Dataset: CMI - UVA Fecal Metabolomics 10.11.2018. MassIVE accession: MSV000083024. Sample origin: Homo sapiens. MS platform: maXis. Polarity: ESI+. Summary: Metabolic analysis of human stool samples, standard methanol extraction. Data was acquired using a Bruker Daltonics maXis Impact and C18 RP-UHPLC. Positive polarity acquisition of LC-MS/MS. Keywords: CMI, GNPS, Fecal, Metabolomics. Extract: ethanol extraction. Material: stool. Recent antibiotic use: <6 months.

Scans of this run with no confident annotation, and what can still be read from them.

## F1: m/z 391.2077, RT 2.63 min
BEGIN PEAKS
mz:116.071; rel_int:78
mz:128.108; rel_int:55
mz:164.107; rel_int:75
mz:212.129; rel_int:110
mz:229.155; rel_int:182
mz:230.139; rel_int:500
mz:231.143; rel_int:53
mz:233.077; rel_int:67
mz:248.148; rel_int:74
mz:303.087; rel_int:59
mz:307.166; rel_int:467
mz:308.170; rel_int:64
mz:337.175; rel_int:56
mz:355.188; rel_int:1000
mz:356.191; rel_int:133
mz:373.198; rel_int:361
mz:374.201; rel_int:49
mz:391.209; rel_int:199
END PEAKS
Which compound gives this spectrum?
C17H31N2O8+; most likely C17H30N2O8 as [M+H]+. No structure assigned. Class: Carboxylic acids and derivatives. Estimated probability 0.91.
Annotated peaks: m/z 391.209 precursor; m/z 373.198 C17H29N2O7+ (H2O lost); m/z 337.175 C17H25N2O5+ (3 H2O lost); m/z 307.166 C16H23N2O4+ (CH8O4 lost); m/z 233.077 C8H13N2O6+ (C9H18O2 lost); m/z 230.139 C11H20NO4+ (C6H11NO4 lost); m/z 229.155 C11H21N2O3+ (C6H10O5 lost); m/z 212.129 C11H18NO3+ (C6H13NO5 lost); m/z 164.107 C10H14NO+; m/z 128.108 C7H14NO+; m/z 116.071 C5H10NO2+
Possible structures for C17H30N2O8 [M+H]+ (probability): CC(C)CC(NCC(=O)C(O)C(O)C(O)CO)C(=O)N1CCCC1C(=O)O (in silico) 17%; CCC(C)C(NCC(=O)C(O)C(O)C(O)CO)C(=O)N1CCCC1C(=O)O (in silico) 3%; not listed 80%

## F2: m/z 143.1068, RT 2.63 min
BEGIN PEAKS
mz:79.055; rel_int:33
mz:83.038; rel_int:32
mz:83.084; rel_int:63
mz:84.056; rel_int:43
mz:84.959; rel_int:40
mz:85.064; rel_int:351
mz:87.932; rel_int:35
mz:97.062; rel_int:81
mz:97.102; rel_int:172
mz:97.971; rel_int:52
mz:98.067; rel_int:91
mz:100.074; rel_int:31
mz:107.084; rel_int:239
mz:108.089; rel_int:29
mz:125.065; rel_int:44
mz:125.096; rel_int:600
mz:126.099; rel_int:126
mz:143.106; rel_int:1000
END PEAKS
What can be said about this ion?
Composition C8H15O2+; not identified further. This scan alone may not settle the call. Estimated probability 0.98.
Annotated peaks: m/z 143.106 precursor; m/z 125.096 C8H13O+ (H2O lost); m/z 85.064 C5H9O+ (C3H6O lost)

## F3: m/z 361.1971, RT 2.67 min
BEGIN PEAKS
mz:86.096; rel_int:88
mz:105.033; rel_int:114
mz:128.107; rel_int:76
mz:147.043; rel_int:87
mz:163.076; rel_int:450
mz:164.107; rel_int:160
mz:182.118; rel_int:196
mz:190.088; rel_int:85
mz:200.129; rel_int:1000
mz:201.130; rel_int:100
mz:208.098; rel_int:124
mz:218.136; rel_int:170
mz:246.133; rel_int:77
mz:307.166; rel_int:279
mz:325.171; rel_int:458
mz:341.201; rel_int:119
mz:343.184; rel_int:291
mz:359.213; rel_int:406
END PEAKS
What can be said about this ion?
C16H29N2O7+; most likely C16H28N2O7 as [M+H]+. No structure assigned. Class: Carboxylic acids and derivatives. This scan alone may not settle the call. Estimated probability 0.83.
Annotated peaks: m/z 307.166 C16H23N2O4+ (3 H2O lost); m/z 246.133 C11H20NO5+ (C5H9NO2 lost); m/z 200.129 C10H18NO3+ (C6H11NO4 lost); m/z 182.118 C10H16NO2+ (C6H13NO5 lost); m/z 164.107 C10H14NO+ (C6H15NO6 lost); m/z 163.076 C10H11O2+ (C6H18N2O5 lost); m/z 128.107 C7H14NO+; m/z 105.033 C7H5O+; m/z 86.096 C5H12N+

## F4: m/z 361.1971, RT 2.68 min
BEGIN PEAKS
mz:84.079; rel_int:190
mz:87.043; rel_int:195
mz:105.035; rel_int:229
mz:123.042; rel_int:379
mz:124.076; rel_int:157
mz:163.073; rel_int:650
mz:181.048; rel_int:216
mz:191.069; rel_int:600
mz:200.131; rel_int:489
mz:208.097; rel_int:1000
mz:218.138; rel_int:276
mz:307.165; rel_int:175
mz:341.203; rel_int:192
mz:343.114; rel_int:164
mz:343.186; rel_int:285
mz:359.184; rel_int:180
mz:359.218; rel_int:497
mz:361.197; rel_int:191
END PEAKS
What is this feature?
Tentative composition C16H29N2O7+. This scan alone may not settle the call.

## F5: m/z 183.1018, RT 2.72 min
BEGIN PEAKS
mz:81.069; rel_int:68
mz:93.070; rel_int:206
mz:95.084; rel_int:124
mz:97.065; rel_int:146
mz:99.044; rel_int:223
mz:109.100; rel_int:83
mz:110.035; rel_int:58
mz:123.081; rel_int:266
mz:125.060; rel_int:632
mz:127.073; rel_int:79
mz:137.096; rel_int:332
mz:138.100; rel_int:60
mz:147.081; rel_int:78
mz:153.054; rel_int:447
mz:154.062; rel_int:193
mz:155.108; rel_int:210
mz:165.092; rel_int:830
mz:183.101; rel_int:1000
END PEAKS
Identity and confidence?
C10H15O3+; most likely C10H14O3 as [M+H]+. No structure assigned. Estimated probability 0.86.
Annotated peaks: m/z 183.101 precursor; m/z 165.092 C10H13O2+ (H2O lost); m/z 154.062 C8H10O3+•; m/z 153.054 C8H9O3+ (C2H6 lost); m/z 147.081 C10H11O+ (2 H2O lost); m/z 137.096 C9H13O+ (CH2O2 lost); m/z 125.060 C7H9O2+ (C3H6O lost); m/z 123.081 C8H11O+ (C2H4O2 lost); m/z 109.100 C8H13+ (C2H2O3 lost); m/z 99.044 C5H7O2+ (C5H8O lost); m/z 97.065 C6H9O+ (C4H6O2 lost); m/z 93.070 C7H9+ (C3H6O3 lost); m/z 81.069 C6H9+ (C4H6O3 lost)

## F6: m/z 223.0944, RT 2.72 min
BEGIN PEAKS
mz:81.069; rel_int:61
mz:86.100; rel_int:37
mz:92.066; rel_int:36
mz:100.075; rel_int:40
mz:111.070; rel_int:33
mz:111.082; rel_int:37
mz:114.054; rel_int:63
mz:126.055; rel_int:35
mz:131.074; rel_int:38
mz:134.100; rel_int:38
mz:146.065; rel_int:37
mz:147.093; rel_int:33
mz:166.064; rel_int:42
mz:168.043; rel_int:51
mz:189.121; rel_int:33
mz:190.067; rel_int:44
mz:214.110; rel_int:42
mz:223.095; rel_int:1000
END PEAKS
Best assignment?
Tentative composition C10H16NaO4+. This scan alone may not settle the call.

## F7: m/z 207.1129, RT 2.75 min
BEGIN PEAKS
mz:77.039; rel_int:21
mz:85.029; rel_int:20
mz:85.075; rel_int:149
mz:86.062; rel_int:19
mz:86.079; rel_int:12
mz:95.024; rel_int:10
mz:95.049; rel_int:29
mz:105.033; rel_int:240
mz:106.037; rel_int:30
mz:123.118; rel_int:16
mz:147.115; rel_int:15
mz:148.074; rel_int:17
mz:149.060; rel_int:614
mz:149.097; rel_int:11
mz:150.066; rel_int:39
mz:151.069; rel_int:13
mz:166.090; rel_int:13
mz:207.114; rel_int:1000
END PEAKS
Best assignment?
C11H15N2O2+; most likely C11H14N2O2 as [M+H]+. No structure assigned. This scan alone may not settle the call. Estimated probability 0.78.
Annotated peaks: m/z 207.114 precursor; m/z 149.060 C9H9O2+ (C2H6N2 lost); m/z 105.033 C7H5O+ (C4H10N2O lost); m/z 95.049 C6H7O+ (C5H8N2O lost); m/z 85.075 C4H9N2+ (C7H6O2 lost)

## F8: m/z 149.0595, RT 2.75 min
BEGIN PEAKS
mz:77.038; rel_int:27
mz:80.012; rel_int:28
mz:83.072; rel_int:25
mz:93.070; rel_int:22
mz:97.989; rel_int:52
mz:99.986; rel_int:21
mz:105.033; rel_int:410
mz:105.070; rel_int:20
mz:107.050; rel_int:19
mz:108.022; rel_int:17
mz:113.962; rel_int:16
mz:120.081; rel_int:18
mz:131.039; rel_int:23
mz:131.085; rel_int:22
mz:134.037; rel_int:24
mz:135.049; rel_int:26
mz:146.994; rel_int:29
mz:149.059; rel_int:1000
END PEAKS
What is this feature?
C9H9O2+; most likely C9H8O2 as [M+H]+. No structure assigned. Estimated probability 0.88.
Annotated peaks: m/z 149.059 precursor; m/z 105.070 C8H9+ (CO2 lost); m/z 105.033 C7H5O+ (C2H4O lost); m/z 93.070 C7H9+ (C2O2 lost); m/z 77.038 C6H5+ (C3H4O2 lost)
Possible structures for C9H8O2 [M+H]+ (probability): Vinyl benzoate, C=COC(=O)c1ccccc1 8%; Cinnamic acid, O=C(O)C=Cc1ccccc1 5%; not listed 87%

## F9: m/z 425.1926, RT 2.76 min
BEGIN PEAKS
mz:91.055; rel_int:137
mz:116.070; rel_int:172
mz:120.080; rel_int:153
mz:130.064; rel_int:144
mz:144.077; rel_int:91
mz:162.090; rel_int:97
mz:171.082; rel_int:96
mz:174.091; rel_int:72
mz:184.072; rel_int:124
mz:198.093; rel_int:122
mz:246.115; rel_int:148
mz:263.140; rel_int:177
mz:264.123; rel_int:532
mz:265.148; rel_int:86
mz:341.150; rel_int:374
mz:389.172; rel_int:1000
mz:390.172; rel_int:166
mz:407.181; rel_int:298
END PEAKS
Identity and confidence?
C20H29N2O8+; most likely C20H28N2O8 as [M+H]+. No structure assigned. Class: Carboxylic acids and derivatives. Estimated probability 0.94.
Annotated peaks: m/z 407.181 C20H27N2O7+ (H2O lost); m/z 341.150 C19H21N2O4+ (CH8O4 lost); m/z 264.123 C14H18NO4+ (C6H11NO4 lost); m/z 246.115 C17H14N2+•; m/z 184.072 C9H12O4+•; m/z 174.091 C11H12NO+; m/z 120.080 C8H10N+; m/z 116.070 C5H10NO2+; m/z 91.055 C7H7+
Possible structures for C20H28N2O8 [M+H]+ (probability): O=C(CNC(Cc1ccccc1)C(=O)N1CCCC1C(=O)O)C(O)C(O)C(O)CO (in silico) 19%; O=C(O)C1CCCN1C(=O)C(Cc1ccccc1)NCC1(O)OC(CO)C(O)C1O (in silico) 4%; not listed 77%

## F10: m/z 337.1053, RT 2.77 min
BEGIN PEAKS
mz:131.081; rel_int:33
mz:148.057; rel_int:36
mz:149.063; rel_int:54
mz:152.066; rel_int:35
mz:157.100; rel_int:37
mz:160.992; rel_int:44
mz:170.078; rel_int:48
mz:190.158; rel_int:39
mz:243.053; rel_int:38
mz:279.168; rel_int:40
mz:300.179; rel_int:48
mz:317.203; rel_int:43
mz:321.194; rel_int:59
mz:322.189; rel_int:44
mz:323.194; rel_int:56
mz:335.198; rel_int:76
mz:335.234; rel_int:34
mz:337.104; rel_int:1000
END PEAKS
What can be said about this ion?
Tentative composition C18H18NaO5+. Another ion of the same compound would help confirm this.

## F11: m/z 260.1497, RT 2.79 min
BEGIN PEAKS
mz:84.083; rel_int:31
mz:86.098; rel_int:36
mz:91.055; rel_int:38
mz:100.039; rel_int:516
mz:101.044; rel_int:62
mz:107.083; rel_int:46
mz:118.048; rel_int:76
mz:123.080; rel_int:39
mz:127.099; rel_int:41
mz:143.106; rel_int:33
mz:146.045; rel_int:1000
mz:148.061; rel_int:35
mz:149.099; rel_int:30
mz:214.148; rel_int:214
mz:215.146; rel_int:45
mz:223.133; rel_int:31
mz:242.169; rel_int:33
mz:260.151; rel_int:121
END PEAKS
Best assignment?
Composition C12H22NO5+; not identified further. This scan alone may not settle the call. Estimated probability 0.96.
Annotated peaks: m/z 260.151 precursor; m/z 146.045 C5H8NO4+ (C7H14O lost); m/z 100.039 C4H6NO2+ (C8H16O3 lost)

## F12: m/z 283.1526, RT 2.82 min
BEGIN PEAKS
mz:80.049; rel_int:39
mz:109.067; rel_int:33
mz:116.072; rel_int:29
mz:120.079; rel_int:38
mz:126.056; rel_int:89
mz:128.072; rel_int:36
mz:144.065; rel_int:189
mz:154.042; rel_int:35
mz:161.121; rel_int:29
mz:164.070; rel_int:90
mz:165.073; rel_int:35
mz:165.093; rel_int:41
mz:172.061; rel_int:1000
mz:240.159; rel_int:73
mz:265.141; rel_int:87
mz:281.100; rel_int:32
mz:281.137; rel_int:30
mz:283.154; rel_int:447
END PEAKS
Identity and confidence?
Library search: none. Formula: undetermined.

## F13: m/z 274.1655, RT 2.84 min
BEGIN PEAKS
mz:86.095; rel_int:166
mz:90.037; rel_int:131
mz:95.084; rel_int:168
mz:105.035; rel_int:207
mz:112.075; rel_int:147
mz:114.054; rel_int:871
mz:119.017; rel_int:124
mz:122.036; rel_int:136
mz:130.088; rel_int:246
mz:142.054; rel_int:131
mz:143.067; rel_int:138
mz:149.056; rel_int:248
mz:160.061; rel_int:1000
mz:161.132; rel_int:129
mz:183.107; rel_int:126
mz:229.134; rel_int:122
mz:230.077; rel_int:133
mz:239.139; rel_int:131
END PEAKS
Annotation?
Tentative composition C13H24NO5+. This scan alone may not settle the call.

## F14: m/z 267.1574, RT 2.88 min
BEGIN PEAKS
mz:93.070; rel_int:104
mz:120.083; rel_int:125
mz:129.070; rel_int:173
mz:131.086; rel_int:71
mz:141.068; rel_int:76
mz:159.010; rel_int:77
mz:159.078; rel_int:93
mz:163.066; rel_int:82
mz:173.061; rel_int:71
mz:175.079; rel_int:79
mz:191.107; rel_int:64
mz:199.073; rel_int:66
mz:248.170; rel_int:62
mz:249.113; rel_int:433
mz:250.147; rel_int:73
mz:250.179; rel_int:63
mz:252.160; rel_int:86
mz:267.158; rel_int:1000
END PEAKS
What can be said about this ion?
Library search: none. Formula: undetermined. By mass alone: 93.070 C7H9+.

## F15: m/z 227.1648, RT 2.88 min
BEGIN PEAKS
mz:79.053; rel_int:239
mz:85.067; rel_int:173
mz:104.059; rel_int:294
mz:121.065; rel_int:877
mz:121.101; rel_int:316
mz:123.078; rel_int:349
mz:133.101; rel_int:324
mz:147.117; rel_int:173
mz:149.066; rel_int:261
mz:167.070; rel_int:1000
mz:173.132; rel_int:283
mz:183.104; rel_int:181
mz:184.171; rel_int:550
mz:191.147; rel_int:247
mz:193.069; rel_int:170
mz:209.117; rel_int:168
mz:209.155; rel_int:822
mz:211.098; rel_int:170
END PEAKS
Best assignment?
Composition C13H23O3+; not identified further. This scan alone may not settle the call.

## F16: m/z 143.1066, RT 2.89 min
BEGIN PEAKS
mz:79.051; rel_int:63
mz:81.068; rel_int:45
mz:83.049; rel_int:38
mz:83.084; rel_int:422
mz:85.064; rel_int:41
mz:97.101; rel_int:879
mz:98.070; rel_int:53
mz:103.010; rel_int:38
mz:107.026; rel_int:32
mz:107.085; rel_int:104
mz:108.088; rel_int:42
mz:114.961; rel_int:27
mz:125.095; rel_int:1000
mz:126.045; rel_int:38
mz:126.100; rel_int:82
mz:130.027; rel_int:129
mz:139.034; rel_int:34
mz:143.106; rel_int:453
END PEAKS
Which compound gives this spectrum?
Composition C8H15O2+; not identified further. This scan alone may not settle the call.

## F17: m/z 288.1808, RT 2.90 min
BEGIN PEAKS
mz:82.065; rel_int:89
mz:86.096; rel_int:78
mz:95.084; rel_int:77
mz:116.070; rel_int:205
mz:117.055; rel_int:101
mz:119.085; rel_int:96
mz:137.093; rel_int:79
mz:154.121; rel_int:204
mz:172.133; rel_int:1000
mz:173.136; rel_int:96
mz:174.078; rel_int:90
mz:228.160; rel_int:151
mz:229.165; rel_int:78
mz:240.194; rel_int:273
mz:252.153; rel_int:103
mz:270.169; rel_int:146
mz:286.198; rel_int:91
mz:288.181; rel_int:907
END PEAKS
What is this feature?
C14H26NO5+; most likely C14H25NO5 as [M+H]+. No structure assigned. Estimated probability 0.81.
Annotated peaks: m/z 288.181 precursor; m/z 270.169 C14H24NO4+ (H2O lost); m/z 172.133 C9H18NO2+ (C5H8O3 lost); m/z 119.085 C9H11+ (C5H15NO5 lost); m/z 117.055 C5H9O3+ (C9H17NO2 lost); m/z 116.070 C5H10NO2+ (C9H16O3 lost); m/z 86.096 C5H12N+; m/z 82.065 C5H8N+
Possible structures for C14H25NO5 [M+H]+ (probability): CC(C)CC(NC(=O)OC(C)(C)CO)C(=O)C1(C)CO1 (in silico) 5%; diethyl 2-acetamido-2-pentylpropanedioate, CCCCCC(NC(C)=O)(C(=O)OCC)C(=O)OCC 5%; not listed 90%

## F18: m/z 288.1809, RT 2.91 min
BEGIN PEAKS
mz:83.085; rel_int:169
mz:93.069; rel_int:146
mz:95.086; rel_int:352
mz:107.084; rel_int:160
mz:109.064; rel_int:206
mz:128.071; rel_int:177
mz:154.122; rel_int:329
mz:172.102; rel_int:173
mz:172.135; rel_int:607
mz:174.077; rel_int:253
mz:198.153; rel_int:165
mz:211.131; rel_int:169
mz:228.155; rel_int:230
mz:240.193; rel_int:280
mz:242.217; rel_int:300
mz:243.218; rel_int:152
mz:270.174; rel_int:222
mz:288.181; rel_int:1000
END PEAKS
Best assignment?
C14H26NO5+; most likely C14H25NO5 as [M+H]+. No structure assigned.

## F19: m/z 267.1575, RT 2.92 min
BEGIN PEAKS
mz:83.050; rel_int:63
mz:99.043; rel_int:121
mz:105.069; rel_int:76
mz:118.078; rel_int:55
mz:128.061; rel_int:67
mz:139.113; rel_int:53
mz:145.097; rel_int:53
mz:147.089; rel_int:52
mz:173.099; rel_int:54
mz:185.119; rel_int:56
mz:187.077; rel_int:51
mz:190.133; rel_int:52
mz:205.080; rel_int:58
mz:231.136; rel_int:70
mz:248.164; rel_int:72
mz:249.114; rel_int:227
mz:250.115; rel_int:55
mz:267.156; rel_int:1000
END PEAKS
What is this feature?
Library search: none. Formula: undetermined. Mass differences fit 2 H2O to 231.136. By mass alone: 145.097 C6H13N2O2+.

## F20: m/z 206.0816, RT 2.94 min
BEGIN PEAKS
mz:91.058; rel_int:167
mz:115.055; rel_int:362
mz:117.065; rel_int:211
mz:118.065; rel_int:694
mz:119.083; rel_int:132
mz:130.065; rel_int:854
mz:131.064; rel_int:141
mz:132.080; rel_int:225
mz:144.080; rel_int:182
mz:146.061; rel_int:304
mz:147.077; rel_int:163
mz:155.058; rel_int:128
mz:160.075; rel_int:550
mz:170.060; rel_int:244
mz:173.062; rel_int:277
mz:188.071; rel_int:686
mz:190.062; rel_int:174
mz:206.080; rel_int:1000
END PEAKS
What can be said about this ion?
[M+H]+ of C11H11NO3; a weak lead is Indolelactic acid, O=C(O)C(O)Cc1c[nH]c2ccccc12 or something close to it. Class: Indoles and derivatives. Estimated probability 0.57.
Annotated peaks: m/z 206.080 precursor; m/z 190.062 C11H10O3+•; m/z 188.071 C11H10NO2+ (H2O lost); m/z 170.060 C11H8NO+ (2 H2O lost); m/z 160.075 C10H10NO+ (CH2O2 lost); m/z 155.058 C7H9NO3+•; m/z 144.080 C10H10N+ (CH2O3 lost); m/z 132.080 C9H10N+ (C2H2O3 lost); m/z 130.065 C9H8N+ (C2H4O3 lost); m/z 118.065 C8H8N+ (C3H4O3 lost)
Possible structures for C11H11NO3 [M+H]+ (probability): Indolelactic acid, O=C(O)C(O)Cc1c[nH]c2ccccc12 47%; 2-hydroxy-3-(1H-indol-7-yl)propanoic acid, O=C(O)C(O)Cc1cccc2cc[nH]c12 7%; 2-hydroxy-3-(1H-indol-6-yl)propanoic acid, O=C(O)C(O)Cc1ccc2cc[nH]c2c1 4%; 2-hydroxy-3-(1H-indol-4-yl)propanoic acid, O=C(O)C(O)Cc1cccc2[nH]ccc12 3%; not listed 39%

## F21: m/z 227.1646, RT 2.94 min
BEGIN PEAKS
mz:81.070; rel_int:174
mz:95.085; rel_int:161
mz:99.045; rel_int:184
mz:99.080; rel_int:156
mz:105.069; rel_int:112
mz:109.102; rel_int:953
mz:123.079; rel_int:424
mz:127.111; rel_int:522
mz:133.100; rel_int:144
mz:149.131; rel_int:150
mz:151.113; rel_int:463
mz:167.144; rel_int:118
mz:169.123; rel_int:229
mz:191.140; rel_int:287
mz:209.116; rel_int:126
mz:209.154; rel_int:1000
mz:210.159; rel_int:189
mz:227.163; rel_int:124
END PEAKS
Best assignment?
C13H23O3+; most likely C13H22O3 as [M+H]+. No structure assigned. This scan alone may not settle the call. Estimated probability 0.89.
Annotated peaks: m/z 227.163 precursor; m/z 209.154 C13H21O2+ (H2O lost); m/z 169.123 C10H17O2+ (C3H6O lost); m/z 151.113 C10H15O+ (C3H8O2 lost); m/z 149.131 C11H17+ (C2H6O3 lost); m/z 133.100 C10H13+ (C3H10O3 lost); m/z 127.111 C8H15O+ (C5H8O2 lost); m/z 123.079 C8H11O+ (C5H12O2 lost); m/z 109.102 C8H13+ (C5H10O3 lost); m/z 99.080 C6H11O+ (C7H12O2 lost); m/z 95.085 C7H11+ (C6H12O3 lost); m/z 81.070 C6H9+ (C7H14O3 lost)

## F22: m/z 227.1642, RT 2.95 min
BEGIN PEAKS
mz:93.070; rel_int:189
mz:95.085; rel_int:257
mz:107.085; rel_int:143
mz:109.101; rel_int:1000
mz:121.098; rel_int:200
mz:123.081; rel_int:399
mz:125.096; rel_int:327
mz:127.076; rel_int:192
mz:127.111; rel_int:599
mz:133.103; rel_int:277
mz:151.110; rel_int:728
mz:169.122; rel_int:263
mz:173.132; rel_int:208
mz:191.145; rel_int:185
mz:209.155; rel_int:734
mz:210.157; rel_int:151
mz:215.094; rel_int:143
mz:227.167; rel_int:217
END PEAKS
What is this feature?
C13H23O3+; most likely C13H22O3 as [M+H]+. No structure assigned. This scan alone may not settle the call. Estimated probability 0.90.
Annotated peaks: m/z 173.132 C13H17+ (3 H2O lost); m/z 169.122 C10H17O2+ (C3H6O lost); m/z 127.111 C8H15O+ (C5H8O2 lost); m/z 125.096 C8H13O+ (C5H10O2 lost); m/z 123.081 C8H11O+ (C5H12O2 lost); m/z 109.101 C8H13+ (C5H10O3 lost); m/z 107.085 C8H11+ (C5H12O3 lost); m/z 95.085 C7H11+ (C6H12O3 lost); m/z 93.070 C7H9+ (C6H14O3 lost)

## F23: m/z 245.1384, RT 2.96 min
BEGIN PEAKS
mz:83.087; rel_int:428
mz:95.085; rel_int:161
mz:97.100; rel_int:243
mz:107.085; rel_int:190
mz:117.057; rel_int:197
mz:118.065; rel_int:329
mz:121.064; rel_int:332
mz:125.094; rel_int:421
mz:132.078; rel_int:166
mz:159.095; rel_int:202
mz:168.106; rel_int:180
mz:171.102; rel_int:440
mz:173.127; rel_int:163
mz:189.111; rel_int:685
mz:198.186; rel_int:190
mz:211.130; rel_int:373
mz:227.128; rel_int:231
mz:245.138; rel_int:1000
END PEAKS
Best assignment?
Tentative composition C12H21O5+.

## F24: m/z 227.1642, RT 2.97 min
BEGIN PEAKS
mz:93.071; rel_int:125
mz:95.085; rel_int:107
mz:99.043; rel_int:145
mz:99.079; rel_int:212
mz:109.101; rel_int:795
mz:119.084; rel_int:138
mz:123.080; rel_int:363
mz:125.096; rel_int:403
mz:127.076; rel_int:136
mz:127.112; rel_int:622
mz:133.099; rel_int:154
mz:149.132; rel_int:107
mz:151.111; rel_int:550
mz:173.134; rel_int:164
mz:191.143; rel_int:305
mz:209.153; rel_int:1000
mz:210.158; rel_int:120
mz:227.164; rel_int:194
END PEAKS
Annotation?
C13H23O3+; most likely C13H22O3 as [M+H]+. No structure assigned. Estimated probability 0.89.
Annotated peaks: m/z 227.164 precursor; m/z 209.153 C13H21O2+ (H2O lost); m/z 191.143 C13H19O+ (2 H2O lost); m/z 151.111 C10H15O+ (C3H8O2 lost); m/z 149.132 C11H17+ (C2H6O3 lost); m/z 127.112 C8H15O+ (C5H8O2 lost); m/z 127.076 C7H11O2+ (C6H12O lost); m/z 125.096 C8H13O+ (C5H10O2 lost); m/z 123.080 C8H11O+ (C5H12O2 lost); m/z 119.084 C9H11+ (C4H12O3 lost); m/z 109.101 C8H13+ (C5H10O3 lost); m/z 99.079 C6H11O+ (C7H12O2 lost); m/z 99.043 C5H7O2+ (C8H16O lost); m/z 95.085 C7H11+ (C6H12O3 lost)
Possible structures for C13H22O3 [M+H]+ (probability): 6,6-dimethyl-2,5,10-undecanetrione, CC(=O)CCCC(C)(C)C(=O)CCC(C)=O 19%; not listed 81%

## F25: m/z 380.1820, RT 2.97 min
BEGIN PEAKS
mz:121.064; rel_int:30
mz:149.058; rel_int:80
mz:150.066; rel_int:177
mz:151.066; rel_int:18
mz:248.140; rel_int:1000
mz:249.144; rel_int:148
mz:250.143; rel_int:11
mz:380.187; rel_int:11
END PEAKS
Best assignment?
[M+H]+ of C18H25N3O6, probably CCCCCC(=O)Cc1cnc2ccn(C3OC(CO)C(O)C3O)c(=O)n12. Class: Pyrimidine nucleosides. Estimated probability 0.76.
Annotated peaks: m/z 248.140 C13H18N3O2+ (piece *n1ccc2ncc(CC(=O)CCCCC)n2c1=O); m/z 150.066 C7H8N3O+
Possible structures for C18H25N3O6 [M+H]+ (probability): CCCCCC(=O)Cc1cnc2ccn(C3OC(CO)C(O)C3O)c(=O)n12 76%; not listed 24%
